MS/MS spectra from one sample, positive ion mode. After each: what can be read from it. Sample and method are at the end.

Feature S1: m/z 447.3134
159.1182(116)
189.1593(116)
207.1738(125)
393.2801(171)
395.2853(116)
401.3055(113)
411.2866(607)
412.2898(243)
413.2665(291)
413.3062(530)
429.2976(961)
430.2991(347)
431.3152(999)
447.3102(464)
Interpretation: Ion formula probably C27H43O5+. This ion alone may not settle the call. It comes off at 253 s.

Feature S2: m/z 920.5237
95.0858(605) = C7H11+
107.0854(531) = C8H11+
109.0658(625) = C7H9O+
119.0849(580) = C9H11+
137.0994(546)
161.0928(495)
227.1317(736) = C15H17NO+•
229.1446(990) = C12H21O4+
233.1537(539) = C15H21O2+
241.1468(999) = C16H19NO+•
255.1724(566)
257.1936(508)
267.1595(680) = C15H23O4+
381.2348(506)
Interpretation: Ion formula probably C45H78NO18+. This scan alone may not settle the call. (p = 0.76). It comes off at 251 s.

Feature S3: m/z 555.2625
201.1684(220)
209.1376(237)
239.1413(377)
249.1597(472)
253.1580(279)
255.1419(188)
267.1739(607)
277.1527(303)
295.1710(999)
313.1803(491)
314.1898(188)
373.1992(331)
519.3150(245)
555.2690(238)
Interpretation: No confident match or formula. It comes off at 244 s.

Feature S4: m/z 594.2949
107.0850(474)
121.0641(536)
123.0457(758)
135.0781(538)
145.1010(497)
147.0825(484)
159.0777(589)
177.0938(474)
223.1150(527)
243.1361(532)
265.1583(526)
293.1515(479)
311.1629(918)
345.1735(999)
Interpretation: Ion formula probably C30H44NO11+. This scan alone may not settle the call. It comes off at 256 s.

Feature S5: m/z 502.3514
95.0876(44)
205.1597(47) = C14H21O+
439.3120(47)
449.3056(244) = C30H41O3+ (loss of 2 H2O + NH3)
465.2973(45)
466.3004(61)
467.3152(740) = C30H43O4+ (loss of H2O + NH3)
468.2743(74)
468.3178(134)
469.3262(54)
483.3086(87)
484.3153(161)
485.3253(999) = C30H45O5+ (loss of NH3)
486.3303(170)
Interpretation: C30H48NO5+; most likely C30H44O5 as [M+NH4]+. No structure assigned. (p = 0.83). It comes off at 258 s.

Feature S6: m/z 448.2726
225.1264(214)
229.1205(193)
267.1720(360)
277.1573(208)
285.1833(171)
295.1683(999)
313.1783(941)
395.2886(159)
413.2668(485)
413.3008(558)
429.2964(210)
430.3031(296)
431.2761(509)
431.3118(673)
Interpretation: Ion formula probably C25H38NO6+. Much of the strong signal is not assigned to this ion. It comes off at 249 s.

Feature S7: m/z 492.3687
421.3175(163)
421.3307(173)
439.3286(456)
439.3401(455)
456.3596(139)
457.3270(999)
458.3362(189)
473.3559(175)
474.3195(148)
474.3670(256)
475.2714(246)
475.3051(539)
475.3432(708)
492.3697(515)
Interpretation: Ion formula probably C29H50NO5+. This scan alone may not settle the call. It comes off at 254 s.

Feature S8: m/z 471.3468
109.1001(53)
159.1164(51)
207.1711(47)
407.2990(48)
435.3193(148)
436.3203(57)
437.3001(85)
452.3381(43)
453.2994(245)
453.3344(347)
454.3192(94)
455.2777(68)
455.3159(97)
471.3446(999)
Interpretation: The ion is C30H47O4+. This scan alone may not settle the call. It comes off at 240 s.

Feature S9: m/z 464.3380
205.1247(87)
249.1855(205) = C16H25O2+
383.2941(111) = C26H39O2+ (loss of CH7NO3)
393.2773(114) = C27H37O2+ (loss of H9NO3)
401.3039(227) = C26H41O3+ (loss of CH5NO2)
411.2537(174)
411.2872(376) = C27H39O3+ (loss of 2 H2O + NH3)
412.2942(157)
429.2991(999) = C27H41O4+ (loss of H2O + NH3)
430.2993(198)
446.2914(139)
447.3078(886) = C27H43O5+ (loss of NH3)
448.3155(117) = C27H44O5+•
464.3328(196) = C27H46NO5+ precursor
Interpretation: C27H46NO5+; most likely C27H42O5 as [M+NH4]+. No structure assigned. (p = 0.85). It comes off at 242 s.

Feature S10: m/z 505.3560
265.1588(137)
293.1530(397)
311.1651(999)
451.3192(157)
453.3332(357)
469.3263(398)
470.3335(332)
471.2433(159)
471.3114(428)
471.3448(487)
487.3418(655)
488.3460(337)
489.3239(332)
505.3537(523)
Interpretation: Ion formula probably C30H49O6+. It comes off at 258 s.

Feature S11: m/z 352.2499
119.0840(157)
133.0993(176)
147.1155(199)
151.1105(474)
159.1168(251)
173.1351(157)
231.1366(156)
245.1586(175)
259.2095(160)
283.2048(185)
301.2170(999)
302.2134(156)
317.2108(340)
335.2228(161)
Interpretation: C20H34NO4+; most likely C20H30O4 as [M+NH4]+. No structure assigned. It comes off at 242 s.

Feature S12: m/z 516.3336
105.0670(66)
247.1665(88)
445.2763(97) = C30H37O3+ (loss of H9NO3)
445.2945(84) = C27H41O5+ (loss of C3H5NO)
453.2914(144)
457.3938(78)
463.2889(134)
480.2941(69)
481.2951(857) = C30H41O5+ (loss of H2O + NH3)
482.3100(123)
498.2885(85)
498.3211(83) = C30H44NO5+ (loss of H2O)
499.3062(999) = C30H43O6+ (loss of NH3)
500.2984(70) = C29H42NO6+ (loss of CH4)
Interpretation: C30H46NO6+; most likely C30H42O6 as [M+NH4]+. No structure assigned. (p = 0.78). It comes off at 247 s.

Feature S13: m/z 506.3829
265.1593(54) = C19H21O+
293.1541(80)
311.1611(230)
429.2269(71)
435.3241(61) = C30H43O2+ (loss of H9NO3)
453.3353(154) = C30H45O3+ (loss of 2 H2O + NH3)
470.3038(47)
471.3456(596) = C30H47O4+ (loss of H2O + NH3)
472.3170(52)
472.3498(124)
488.3424(97)
489.3555(999) = C30H49O5+ (loss of NH3)
490.3607(188)
506.3758(260)
Interpretation: Ion formula probably C30H52NO5+. This scan alone may not settle the call. (p = 0.69). It comes off at 241 s.

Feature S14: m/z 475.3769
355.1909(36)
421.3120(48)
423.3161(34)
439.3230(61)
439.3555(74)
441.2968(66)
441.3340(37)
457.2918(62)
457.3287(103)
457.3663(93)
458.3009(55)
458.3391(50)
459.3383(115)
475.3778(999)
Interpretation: Losses from the precursor: H2O to 457.3663, 2 H2O to 439.3555. It comes off at 248 s.

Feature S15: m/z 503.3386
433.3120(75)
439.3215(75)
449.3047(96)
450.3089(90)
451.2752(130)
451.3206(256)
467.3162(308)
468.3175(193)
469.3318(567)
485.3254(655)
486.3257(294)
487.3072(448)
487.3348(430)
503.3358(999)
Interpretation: Ion formula probably C30H47O6+. It comes off at 243 s.

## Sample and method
Source given for the study: eudicotyledons
Instrument: Maxis II q-TOF
Preparation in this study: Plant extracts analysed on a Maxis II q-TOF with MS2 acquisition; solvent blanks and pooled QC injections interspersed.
Data set: Various plant parts
